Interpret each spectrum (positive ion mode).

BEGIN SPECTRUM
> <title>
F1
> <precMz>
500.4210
• 500.4215 — 999 (precursor)
• 482.4076 — 602 (C31H52N3O+)
• 216.1130 — 374 (C12H14N3O+)
• 483.3978 — 192 (C31H51N2O2+)
• 217.1147 — 121
• 484.4117 — 89
• 216.0767 — 64
• 482.3129 — 63
• 482.2892 — 61
• 226.9388 — 51
• 188.1145 — 47
• 189.1278 — 37 (C13H17O+)
• 202.1257 — 35
• 102.0609 — 34
• 453.2696 — 33
• 229.0785 — 31
• 175.0846 — 29
• 206.1164 — 29 (C12H16NO2+)
END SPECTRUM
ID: Best ion formula, uncertain: C31H54N3O2+. (p = 0.52). Elutes at 444 s.

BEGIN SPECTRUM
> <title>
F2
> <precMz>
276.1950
• 210.1503 — 999 (C12H20NO2+)
• 98.0271 — 443
• 211.1554 — 101
• 274.2639 — 41
• 99.0310 — 40
• 164.0702 — 36
• 184.0759 — 26
• 110.0292 — 25
• 233.1218 — 22
• 191.0903 — 19
• 251.1592 — 19
• 205.1091 — 19
• 168.1073 — 16
• 218.1167 — 15
• 129.0689 — 15
• 116.0467 — 13
• 136.0813 — 13
• 99.0162 — 13
END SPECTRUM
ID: Best ion formula, uncertain: C17H26NO2+. (p = 0.72). Elutes at 373 s.

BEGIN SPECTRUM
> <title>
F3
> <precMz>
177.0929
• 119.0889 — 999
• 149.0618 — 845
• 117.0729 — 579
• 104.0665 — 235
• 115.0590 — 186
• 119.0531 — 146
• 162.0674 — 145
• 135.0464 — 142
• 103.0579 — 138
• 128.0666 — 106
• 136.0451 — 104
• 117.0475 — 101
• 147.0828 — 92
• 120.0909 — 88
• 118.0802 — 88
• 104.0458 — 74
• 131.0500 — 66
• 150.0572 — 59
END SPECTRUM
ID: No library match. Ranked ion formulas (unconfirmed): C8H17O2S+ 0.44. Mass differences fit C2H4 to 149.0618, C3H6 to 135.0464, C2H4O2 to 117.0729. Elutes at 383 s.

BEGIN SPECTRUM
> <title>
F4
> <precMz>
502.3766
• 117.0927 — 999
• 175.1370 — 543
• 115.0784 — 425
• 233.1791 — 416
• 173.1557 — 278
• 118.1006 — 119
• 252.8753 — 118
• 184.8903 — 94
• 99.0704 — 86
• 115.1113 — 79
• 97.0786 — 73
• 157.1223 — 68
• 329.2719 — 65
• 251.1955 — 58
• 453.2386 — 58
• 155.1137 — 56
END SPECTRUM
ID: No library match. Formula: undetermined. By mass alone: 173.1557 C10H21O2+, 117.0927 C6H13O2+. Elutes at 488 s.

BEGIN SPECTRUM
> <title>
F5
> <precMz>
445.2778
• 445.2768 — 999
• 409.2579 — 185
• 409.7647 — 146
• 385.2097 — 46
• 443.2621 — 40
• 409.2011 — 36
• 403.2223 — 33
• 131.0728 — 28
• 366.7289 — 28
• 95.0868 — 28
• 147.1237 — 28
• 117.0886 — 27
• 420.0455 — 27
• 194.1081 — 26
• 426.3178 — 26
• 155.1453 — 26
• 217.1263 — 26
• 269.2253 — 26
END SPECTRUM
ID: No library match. Formula: undetermined. Mass differences fit 2 H2O to 409.2579. By mass alone: 147.1237 C5H15N4O+, 95.0868 C7H11+. Elutes at 376 s.

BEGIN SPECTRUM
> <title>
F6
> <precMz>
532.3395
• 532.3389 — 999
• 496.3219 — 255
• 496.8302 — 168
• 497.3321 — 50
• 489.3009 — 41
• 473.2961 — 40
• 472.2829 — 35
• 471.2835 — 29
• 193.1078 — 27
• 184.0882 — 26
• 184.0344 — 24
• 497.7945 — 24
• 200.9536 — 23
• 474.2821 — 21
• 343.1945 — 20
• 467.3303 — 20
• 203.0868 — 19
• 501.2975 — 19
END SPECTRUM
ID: Best ion formula, uncertain: C25H52NNaO7P+. Another ion of the same compound would help confirm this. Elutes at 413 s.

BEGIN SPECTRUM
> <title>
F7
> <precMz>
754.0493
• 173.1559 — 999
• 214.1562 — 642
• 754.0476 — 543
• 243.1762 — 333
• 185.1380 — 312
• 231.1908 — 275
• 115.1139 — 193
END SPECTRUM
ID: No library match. Formula: undetermined. Elutes at 566 s.

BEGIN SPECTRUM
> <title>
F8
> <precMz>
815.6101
• 389.2670 — 999
• 371.2558 — 754
• 354.2758 — 338
• 390.2720 — 306
• 353.2468 — 282
• 355.2635 — 266
• 372.2677 — 265 (C27H34N+)
• 373.2750 — 166 (C24H37O3+)
• 337.2525 — 136
• 408.3057 — 128
• 407.2753 — 112
• 335.2334 — 104 (C19H31N2O3+)
• 391.2779 — 52
• 336.2401 — 46 (C16H34NO6+)
• 409.3152 — 45
• 356.2661 — 36
• 343.2637 — 34
• 319.2395 — 30
END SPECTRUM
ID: The ion is C48H83N2O8+. This scan alone may not settle the call. (p = 0.91). Elutes at 277 s.
Chance of each structure for C24H41NO4 [2M+H]+: CC(CCC(N)=O)C1CCC2C3C(O)CC4CC(O)CCC4(C)C3CC(O)C12C: 0.30; other: 0.70

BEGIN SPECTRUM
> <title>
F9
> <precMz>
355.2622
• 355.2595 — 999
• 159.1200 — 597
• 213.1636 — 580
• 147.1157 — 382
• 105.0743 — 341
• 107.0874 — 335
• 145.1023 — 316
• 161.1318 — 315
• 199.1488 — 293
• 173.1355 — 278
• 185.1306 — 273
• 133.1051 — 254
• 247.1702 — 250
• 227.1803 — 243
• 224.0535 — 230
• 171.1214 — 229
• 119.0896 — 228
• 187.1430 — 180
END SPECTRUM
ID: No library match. Formula: undetermined. By mass alone: 107.0874 C8H11+. Elutes at 263 s.

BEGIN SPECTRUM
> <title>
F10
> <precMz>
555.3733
• 131.0724 — 999
• 103.0787 — 163
• 475.3432 — 126
• 175.1357 — 107
• 281.2179 — 93
• 465.2433 — 92
• 355.2589 — 89 (C17H40O5P+)
• 502.3029 — 79
• 119.0889 — 73
• 132.0759 — 72
• 171.0939 — 72
• 253.1977 — 70 (C19H25+)
• 457.3078 — 70
• 118.0878 — 60 (C5H12NO2+)
• 213.1618 — 60 (C11H21N2O2+)
• 246.0781 — 57
• 161.1404 — 55
• 183.1243 — 55
END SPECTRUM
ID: Tentatively the lipid PC 18:0 (C26H52NO8P, [M+NH4]+). Another ion of the same compound would help confirm this. (p = 0.66). Elutes at 300 s.

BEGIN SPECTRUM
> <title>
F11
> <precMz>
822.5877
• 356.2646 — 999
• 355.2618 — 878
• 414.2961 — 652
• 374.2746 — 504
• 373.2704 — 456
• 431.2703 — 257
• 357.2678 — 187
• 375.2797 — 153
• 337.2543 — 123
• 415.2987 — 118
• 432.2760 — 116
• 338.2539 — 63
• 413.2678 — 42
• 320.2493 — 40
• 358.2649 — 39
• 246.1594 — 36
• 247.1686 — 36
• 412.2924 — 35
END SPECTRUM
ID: Best ion formula, uncertain: C50H80NO8+. Another ion of the same compound would help confirm this. Elutes at 310 s.

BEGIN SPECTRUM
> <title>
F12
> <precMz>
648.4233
• 184.0750 — 999
• 648.4257 — 188 (precursor)
• 185.0714 — 88
• 612.8962 — 78
• 612.4222 — 70
• 125.0131 — 55
• 327.1976 — 51 (C21H27O3+)
• 453.2805 — 46
• 341.2854 — 45 (C24H37O+)
• 323.0551 — 44
• 578.2988 — 42
• 135.0014 — 41
END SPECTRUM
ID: Best ion formula, uncertain: C33H63NO9P+. (p = 0.61). Elutes at 458 s.

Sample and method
Source given for the study: animalia
Instrument: maXis
Preparation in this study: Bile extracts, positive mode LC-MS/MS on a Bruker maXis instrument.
Material: bile
Method: positive mode LC-MS/MS, maXis
Data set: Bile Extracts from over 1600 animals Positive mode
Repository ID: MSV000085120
